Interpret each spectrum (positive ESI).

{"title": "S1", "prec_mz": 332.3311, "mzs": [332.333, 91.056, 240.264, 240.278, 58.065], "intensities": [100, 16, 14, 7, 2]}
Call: Likely Benzyl-dimethyl-tetradecylammonium, CCCCCCCCCCCCCC[N+](C)(C)Cc1ccccc1 or a close isomer (C23H42N, [M]+). tR 2197 s.

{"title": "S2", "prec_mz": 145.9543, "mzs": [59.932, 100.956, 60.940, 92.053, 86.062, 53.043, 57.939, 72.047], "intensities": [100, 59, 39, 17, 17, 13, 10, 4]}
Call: Likely inorganic or metal-containing ion. tR 2177 s.

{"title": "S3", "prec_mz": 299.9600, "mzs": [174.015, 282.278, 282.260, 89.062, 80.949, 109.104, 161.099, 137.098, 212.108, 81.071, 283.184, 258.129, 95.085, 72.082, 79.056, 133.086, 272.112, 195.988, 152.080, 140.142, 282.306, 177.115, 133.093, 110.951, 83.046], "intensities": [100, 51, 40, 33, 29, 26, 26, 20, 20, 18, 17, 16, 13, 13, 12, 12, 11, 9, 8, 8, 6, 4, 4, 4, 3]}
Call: By mass alone: 95.085 C7H11+, 72.082 C4H10N+. tR 2189 s.

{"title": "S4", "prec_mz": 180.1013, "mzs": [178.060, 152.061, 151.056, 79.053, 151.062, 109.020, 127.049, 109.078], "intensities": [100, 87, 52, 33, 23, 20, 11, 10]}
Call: Best ion formula, uncertain: C10H14NO2+. tR 2200 s.

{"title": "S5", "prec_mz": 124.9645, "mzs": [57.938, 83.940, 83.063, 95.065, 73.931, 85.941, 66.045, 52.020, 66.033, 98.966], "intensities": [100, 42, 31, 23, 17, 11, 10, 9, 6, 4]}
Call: Likely inorganic or metal-containing ion. tR 2174 s.

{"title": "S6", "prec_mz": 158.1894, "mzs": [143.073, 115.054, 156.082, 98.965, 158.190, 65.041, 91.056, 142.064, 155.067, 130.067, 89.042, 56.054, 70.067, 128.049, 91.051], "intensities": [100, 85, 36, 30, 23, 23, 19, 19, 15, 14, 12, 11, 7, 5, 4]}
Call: Unknown. tR 2199 s.

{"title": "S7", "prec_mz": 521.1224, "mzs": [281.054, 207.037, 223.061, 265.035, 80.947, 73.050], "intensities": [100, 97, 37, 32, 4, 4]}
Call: Likely siloxane background ion. tR 2171 s.

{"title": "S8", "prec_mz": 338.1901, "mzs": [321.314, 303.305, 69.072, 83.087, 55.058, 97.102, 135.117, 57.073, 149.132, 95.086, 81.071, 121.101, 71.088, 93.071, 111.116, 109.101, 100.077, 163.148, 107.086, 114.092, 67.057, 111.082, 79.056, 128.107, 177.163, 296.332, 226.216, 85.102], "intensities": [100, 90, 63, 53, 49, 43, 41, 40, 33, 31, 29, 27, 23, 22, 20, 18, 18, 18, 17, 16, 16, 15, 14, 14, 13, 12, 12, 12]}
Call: By mass alone: 163.148 C12H19+, 135.117 C10H15+, 121.101 C9H13+, 114.092 C6H12NO+, 111.116 C8H15+, 109.101 C8H13+, 107.086 C8H11+, 100.077 C5H10NO+, 97.102 C7H13+, 95.086 C7H11+, 93.071 C7H9+, 85.102 C6H13+. tR 2186 s.

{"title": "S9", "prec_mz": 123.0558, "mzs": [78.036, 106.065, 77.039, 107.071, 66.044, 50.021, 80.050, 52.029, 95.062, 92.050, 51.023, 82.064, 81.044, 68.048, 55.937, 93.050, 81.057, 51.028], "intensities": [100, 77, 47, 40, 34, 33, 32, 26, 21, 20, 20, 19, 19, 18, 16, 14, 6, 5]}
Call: Losses from the precursor: HNCO to 80.050, CH3NO to 78.036. By mass alone: 92.050 C6H6N+, 81.044 C4H5N2+, 80.050 C5H6N+, 77.039 C6H5+, 51.023 C4H3+. tR 2172 s.

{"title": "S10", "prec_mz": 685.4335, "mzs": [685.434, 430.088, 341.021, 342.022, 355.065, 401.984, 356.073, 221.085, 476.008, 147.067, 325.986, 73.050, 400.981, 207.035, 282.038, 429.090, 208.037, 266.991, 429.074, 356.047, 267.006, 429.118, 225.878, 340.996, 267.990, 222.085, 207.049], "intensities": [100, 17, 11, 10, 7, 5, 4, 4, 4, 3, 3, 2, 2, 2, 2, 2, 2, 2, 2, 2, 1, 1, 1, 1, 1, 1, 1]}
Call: Best ion formula, uncertain: C42H63NaO4P+. This ion alone may not settle the call. tR 2216 s.

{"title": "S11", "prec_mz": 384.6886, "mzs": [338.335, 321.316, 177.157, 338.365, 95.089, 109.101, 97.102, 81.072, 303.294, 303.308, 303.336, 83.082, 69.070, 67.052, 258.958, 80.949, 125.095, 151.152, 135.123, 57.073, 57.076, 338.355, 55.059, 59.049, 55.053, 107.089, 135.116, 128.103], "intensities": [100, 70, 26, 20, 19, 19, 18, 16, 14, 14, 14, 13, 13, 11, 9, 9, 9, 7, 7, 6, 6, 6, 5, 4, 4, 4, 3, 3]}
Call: By mass alone: 109.101 C8H13+, 97.102 C7H13+, 69.070 C5H9+. tR 2183 s.

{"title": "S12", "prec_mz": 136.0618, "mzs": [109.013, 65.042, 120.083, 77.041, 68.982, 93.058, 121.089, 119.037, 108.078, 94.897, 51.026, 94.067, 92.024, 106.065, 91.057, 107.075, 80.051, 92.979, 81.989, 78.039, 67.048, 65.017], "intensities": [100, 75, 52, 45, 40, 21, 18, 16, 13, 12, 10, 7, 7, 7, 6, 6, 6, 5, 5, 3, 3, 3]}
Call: The ion is C5H6N5+. Some main peaks are unassigned, so the spectrum may be mixed. tR 2174 s.

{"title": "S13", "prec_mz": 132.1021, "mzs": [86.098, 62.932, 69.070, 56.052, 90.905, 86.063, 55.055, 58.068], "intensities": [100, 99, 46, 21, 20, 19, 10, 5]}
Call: Best ion formula, uncertain: C6H14NO2+. The call may need more than this one scan. Some main peaks are unassigned, so the spectrum may be mixed. tR 2169 s.

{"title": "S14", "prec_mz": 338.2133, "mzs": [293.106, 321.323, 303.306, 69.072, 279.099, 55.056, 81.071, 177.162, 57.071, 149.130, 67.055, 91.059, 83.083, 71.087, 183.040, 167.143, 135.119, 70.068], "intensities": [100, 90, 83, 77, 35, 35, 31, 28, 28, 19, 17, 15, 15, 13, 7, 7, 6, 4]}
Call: By mass alone: 81.071 C6H9+, 67.055 C5H7+, 57.071 C4H9+. tR 2222 s.

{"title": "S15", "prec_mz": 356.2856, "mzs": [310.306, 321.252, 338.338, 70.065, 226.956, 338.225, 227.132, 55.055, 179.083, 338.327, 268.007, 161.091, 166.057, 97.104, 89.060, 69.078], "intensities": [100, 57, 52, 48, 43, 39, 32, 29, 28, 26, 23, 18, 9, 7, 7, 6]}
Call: By mass alone: 89.060 C4H9O2+, 70.065 C4H8N+, 55.055 C4H7+. Possible markers: 70.065 (proline immonium). tR 2184 s.

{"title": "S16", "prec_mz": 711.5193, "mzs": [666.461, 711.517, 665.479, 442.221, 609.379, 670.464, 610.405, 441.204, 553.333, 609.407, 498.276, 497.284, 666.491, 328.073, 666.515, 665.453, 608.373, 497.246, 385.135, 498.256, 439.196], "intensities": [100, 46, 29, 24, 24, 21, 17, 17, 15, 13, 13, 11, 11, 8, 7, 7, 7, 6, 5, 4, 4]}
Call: Losses from the precursor: C2H7N to 666.461, C2H6O to 665.479. tR 2222 s.

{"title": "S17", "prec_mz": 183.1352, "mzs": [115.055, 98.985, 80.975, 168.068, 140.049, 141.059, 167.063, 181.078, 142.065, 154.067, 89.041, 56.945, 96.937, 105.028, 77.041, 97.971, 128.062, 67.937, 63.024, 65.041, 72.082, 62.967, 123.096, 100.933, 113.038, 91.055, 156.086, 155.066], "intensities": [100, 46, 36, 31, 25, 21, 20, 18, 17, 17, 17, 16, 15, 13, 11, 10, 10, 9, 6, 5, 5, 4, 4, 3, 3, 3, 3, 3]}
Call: Unknown. tR 2183 s.

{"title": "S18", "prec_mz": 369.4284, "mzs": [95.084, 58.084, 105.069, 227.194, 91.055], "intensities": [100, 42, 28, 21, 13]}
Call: By mass alone: 105.069 C8H9+, 91.055 C7H7+. tR 2194 s.

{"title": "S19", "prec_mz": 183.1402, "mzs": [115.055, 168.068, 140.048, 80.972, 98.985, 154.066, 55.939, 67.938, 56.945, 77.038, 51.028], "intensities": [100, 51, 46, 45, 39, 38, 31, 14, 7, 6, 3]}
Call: Not annotated. tR 2179 s.

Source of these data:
Source given for the study: vinegar
Acquired on: Agilent 5977B,  TripleTOF5600
Material: commercial vinegar
Project: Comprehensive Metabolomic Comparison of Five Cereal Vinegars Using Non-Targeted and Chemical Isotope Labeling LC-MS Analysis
